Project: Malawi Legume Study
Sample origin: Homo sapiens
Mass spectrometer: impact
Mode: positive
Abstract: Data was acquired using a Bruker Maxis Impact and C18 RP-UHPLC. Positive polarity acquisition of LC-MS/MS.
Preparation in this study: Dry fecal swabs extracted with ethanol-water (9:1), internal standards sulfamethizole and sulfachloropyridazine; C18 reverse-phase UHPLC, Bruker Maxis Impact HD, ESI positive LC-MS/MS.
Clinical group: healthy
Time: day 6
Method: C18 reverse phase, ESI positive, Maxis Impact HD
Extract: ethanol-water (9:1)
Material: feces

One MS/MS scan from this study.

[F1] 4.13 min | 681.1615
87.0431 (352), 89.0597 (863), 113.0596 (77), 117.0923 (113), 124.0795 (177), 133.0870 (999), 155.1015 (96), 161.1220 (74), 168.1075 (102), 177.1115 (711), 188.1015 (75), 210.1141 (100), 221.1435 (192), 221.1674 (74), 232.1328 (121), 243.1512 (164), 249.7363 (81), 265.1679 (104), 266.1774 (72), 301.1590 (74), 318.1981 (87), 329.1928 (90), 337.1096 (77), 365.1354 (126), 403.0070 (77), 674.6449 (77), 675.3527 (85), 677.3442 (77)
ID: Low-mass fragments fit 117.0923 C6H13O2+, 89.0597 C4H9O2+, 87.0431 C4H7O2+. Often a marker: 89.0597 (polyethylene glycol unit); isomers are possible.
